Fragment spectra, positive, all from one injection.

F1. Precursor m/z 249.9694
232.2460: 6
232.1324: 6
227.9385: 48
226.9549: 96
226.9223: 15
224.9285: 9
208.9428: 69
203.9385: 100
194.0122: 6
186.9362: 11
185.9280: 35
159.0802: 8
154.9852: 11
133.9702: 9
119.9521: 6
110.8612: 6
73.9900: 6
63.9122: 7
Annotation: Likely inorganic or metal-containing ion. tR 1.1 min.

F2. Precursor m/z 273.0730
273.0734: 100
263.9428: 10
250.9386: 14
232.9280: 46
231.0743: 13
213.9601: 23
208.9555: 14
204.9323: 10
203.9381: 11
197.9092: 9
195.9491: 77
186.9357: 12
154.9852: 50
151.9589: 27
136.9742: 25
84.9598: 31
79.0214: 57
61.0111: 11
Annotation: Ion formula C13H14NaO5+; adduct and structure open. Another ion of the same compound would help confirm this. Much of the strong signal is not assigned to this ion. tR 0.9 min.

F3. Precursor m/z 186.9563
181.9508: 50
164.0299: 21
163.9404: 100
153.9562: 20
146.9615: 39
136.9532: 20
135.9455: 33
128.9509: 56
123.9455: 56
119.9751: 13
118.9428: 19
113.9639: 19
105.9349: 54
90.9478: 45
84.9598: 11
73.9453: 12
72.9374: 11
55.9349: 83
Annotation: Likely inorganic or metal-containing ion. tR 1.2 min.

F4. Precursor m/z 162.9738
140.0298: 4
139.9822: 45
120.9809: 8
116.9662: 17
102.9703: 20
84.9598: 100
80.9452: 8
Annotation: Likely inorganic or metal-containing ion. tR 1.1 min.

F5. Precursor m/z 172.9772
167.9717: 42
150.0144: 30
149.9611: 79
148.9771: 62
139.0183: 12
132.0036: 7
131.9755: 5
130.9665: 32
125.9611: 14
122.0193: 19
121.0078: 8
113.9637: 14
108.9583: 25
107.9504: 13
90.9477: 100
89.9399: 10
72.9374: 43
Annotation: Likely inorganic or metal-containing ion. tR 1.2 min.

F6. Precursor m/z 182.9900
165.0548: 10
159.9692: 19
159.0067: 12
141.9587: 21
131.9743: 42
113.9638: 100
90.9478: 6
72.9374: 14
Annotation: Likely inorganic or metal-containing ion. tR 1.2 min.

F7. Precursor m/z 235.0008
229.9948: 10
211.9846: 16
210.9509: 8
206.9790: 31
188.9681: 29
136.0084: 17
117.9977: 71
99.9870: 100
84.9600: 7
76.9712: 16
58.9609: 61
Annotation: Likely inorganic or metal-containing ion. tR 1.2 min.

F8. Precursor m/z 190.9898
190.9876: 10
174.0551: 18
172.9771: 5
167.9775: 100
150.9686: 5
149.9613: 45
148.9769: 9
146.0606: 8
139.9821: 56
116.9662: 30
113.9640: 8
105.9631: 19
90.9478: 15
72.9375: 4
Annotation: Likely inorganic or metal-containing ion. tR 1.2 min.

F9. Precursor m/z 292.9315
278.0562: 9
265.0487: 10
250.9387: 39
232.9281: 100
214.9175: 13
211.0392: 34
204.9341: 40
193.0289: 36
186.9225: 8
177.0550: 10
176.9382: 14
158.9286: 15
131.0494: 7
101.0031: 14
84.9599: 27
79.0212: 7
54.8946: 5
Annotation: Likely inorganic or metal-containing ion. tR 1.0 min.

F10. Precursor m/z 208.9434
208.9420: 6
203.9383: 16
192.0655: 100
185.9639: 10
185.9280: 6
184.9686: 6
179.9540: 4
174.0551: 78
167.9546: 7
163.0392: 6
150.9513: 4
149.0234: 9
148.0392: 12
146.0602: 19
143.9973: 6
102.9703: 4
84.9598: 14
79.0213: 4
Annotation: Likely inorganic or metal-containing ion. This scan alone may not settle the call. tR 1.0 min.

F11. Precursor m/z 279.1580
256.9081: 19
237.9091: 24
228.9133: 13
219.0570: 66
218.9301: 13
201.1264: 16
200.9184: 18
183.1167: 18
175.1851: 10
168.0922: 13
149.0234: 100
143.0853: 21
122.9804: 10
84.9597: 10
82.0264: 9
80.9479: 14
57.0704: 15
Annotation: Ion formula probably C16H23O4+. This scan alone may not settle the call. tR 1.2 min.

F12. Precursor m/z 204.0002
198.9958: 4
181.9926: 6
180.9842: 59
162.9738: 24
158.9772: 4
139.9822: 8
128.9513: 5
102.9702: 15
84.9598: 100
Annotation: Likely inorganic or metal-containing ion. tR 1.2 min.

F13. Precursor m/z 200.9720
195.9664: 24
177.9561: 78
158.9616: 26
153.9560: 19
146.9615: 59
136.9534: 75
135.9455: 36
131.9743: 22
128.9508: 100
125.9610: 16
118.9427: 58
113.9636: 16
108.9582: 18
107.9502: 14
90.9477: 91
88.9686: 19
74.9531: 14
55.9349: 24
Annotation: Likely inorganic or metal-containing ion. tR 1.0 min.

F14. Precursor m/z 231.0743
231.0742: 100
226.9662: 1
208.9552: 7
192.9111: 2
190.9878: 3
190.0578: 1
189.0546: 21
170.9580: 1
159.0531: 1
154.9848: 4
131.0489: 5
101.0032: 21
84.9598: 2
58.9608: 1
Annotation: Ion formula C10H12N2NaO3+; adduct and structure open. Another ion of the same compound would help confirm this. tR 1.0 min.

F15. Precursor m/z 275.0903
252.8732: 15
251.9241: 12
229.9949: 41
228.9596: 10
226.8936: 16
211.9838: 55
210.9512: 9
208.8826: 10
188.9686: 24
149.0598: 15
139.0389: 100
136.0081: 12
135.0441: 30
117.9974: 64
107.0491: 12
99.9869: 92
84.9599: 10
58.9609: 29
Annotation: [M+H]+ of C15H14O5; best candidate, uncertain: Afzelechin, Oc1ccc(C2Oc3cc(O)cc(O)c3CC2O)cc1. Much of the strong signal is not assigned to this ion. tR 1.1 min.

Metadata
Instrument: Q-Exactive plus
Preparation in this study: Standard mixtures injected at 5 or 25 uL on Q-Exactive Plus; MS1 resolution 17K or 35K; data-dependent MS2 TOP4 or TOP8.
Dose: concentration level 2
Material: NIH standard mixture
Run type: standard
Method: MS1 resolution 17K, TOP8
Study: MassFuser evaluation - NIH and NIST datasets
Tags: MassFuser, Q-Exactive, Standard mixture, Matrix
